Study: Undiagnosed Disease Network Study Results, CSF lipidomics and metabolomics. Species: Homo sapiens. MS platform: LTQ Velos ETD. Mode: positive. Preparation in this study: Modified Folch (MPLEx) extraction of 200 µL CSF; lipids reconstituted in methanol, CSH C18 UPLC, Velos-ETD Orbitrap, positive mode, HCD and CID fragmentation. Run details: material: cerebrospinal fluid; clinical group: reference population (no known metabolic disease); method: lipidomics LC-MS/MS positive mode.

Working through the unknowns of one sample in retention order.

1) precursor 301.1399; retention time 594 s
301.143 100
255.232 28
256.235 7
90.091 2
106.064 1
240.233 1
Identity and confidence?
Best ion formula, uncertain: C16H22NaO4+. This scan alone may not settle the call.

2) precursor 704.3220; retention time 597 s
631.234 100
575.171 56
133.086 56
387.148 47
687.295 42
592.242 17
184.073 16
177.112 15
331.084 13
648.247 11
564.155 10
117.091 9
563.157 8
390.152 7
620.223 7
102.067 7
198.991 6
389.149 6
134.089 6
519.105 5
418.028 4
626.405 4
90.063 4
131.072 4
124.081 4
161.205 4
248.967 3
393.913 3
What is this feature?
Small ions: 133.086 C6H13O3+, 117.091 C6H13O2+. Possible markers: 133.086 (polyethylene glycol unit).

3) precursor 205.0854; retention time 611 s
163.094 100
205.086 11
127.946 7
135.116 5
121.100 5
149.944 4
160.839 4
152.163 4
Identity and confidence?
Best ion formula, uncertain: C12H13O3+. This scan alone may not settle the call. Much of the strong signal is not assigned to this ion.

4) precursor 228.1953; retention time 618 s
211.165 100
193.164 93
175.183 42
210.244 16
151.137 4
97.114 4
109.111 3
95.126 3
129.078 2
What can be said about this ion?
The ion is C13H26NO2+. This scan alone may not settle the call. Much of the strong signal is not assigned to this ion.

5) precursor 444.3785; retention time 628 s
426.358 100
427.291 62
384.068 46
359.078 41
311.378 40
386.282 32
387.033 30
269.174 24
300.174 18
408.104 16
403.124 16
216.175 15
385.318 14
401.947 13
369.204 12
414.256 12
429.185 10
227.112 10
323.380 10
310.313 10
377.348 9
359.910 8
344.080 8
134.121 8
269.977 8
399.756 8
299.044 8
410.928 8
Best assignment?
Likely siloxane background ion. This scan alone may not settle the call.

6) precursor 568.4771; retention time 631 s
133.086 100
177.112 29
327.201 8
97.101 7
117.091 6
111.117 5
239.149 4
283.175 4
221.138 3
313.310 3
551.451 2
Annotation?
[M+NH4]+ of C30H62O8; a weak lead is CCCCCCCCCCCCCCCCOCCOCCOCCOCCOCCOCCOCCO or something close to it. Class: Organooxygen compounds.
Peak assignments: 97.101 C7H13+ | 111.117 C8H15+ | 117.091 C6H13O2+ | 239.149 C10H23O6+ | 327.201 C14H31O8+
Ranked candidates for C30H62O8 [M+NH4]+: 0.64 CCCCCCCCCCCCCCCCOCCOCCOCCOCCOCCOCCOCCO | 0.36 something else

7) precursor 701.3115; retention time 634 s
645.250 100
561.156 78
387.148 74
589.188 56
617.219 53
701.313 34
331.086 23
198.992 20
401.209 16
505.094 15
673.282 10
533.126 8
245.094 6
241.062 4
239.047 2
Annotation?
Formula candidates: C35H50NaO13+ 0.23. Mass differences fit C2H4 to 673.282, C4H8 to 645.250.

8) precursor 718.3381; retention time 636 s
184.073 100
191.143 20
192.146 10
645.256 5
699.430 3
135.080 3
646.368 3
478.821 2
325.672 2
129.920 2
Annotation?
Formula candidates: C35H53NNaO13+ 0.21.

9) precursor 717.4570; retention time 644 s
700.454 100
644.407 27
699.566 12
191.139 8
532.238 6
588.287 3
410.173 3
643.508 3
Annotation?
[M+NH4]+ of C42H57N3O6, probably Antioxidant TH-1790, Cc1cc(C(C)(C)C)c(O)c(C)c1Cn1c(=O)n(Cc2c(C)cc(C(C)(C)C)c(O)c2C)c(=O)n(Cc2c(C)cc(C(C)(C)C)c(O)c2C)c1=O. This scan alone may not settle the call.
Peak assignments: 191.139 C8H19N2O3+ | 700.454 C42H60N4O5+•
Ranked candidates for C42H57N3O6 [M+NH4]+: 0.76 Antioxidant TH-1790, Cc1cc(C(C)(C)C)c(O)c(C)c1Cn1c(=O)n(Cc2c(C)cc(C(C)(C)C)c(O)c2C)c(=O)n(Cc2c(C)cc(C(C)(C)C)c(O)c2C)c1=O | 0.24 something else

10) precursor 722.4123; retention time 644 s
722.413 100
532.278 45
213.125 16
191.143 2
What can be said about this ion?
[M+Na]+ of C42H57N3O6; best candidate, uncertain: Antioxidant TH-1790, Cc1cc(C(C)(C)C)c(O)c(C)c1Cn1c(=O)n(Cc2c(C)cc(C(C)(C)C)c(O)c2C)c(=O)n(Cc2c(C)cc(C(C)(C)C)c(O)c2C)c1=O. Class: Benzene and substituted derivatives.
Peak assignments: 191.143 C13H19O+ | 213.125 C13H18NaO+ | 532.278 C29H39N3NaO5+ | 722.413 C42H57N3NaO6+ (precursor)
Ranked candidates for C42H57N3O6 [M+Na]+: 0.57 Antioxidant TH-1790, Cc1cc(C(C)(C)C)c(O)c(C)c1Cn1c(=O)n(Cc2c(C)cc(C(C)(C)C)c(O)c2C)c(=O)n(Cc2c(C)cc(C(C)(C)C)c(O)c2C)c1=O | 0.04 CCc1cc(Cn2c(=O)n(Cc3cc(CC)c(O)c(C(C)(C)C)c3)c(=O)n(Cc3cc(CC)c(O)c(C(C)(C)C)c3)c2=O)cc(C(C)(C)C)c1O | 0.04 CC(C)c1cc(Cn2c(=O)n(Cc3cc(C(C)C)c(O)c(C(C)C)c3)c(=O)n(Cc3cc(C(C)C)c(O)c(C(C)C)c3)c2=O)cc(C(C)C)c1O | 0.35 something else

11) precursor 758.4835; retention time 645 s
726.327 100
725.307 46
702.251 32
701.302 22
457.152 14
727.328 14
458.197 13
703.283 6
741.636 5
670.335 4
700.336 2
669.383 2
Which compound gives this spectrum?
Best ion formula, uncertain: C44H64N5O6+. This ion alone may not settle the call. Much of the strong signal is not assigned to this ion.

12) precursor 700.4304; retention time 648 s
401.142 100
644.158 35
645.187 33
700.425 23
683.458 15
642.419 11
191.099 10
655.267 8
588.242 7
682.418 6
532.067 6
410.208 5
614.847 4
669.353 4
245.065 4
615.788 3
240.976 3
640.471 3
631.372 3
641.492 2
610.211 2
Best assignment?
Best ion formula, uncertain: C42H58N3O6+. This ion alone may not settle the call.

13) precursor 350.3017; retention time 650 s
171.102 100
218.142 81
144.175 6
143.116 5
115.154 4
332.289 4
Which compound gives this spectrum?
The ion is C20H41NNaO2+. This ion alone may not settle the call.

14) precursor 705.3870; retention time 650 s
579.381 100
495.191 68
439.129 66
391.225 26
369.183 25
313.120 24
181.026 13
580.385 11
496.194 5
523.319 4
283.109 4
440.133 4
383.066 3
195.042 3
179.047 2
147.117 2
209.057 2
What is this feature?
Best ion formula, uncertain: C42H54N2NaO6+. This ion alone may not settle the call.
Peak assignments: 181.026 C10H6NaO2+ | 283.109 C19H16NaO+ | 313.120 C20H18NaO2+ | 369.183 C24H26NaO2+ | 391.225 C24H32NaO3+ | 439.129 C26H19N2O5+ | 495.191 C30H27N2O5+

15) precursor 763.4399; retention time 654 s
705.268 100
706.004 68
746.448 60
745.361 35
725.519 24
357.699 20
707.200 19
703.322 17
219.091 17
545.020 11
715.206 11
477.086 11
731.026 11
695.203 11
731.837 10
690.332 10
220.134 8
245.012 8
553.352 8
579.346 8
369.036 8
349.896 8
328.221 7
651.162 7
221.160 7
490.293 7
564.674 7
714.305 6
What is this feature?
Best ion formula, uncertain: C44H60N4NaO6+. This ion alone may not settle the call.
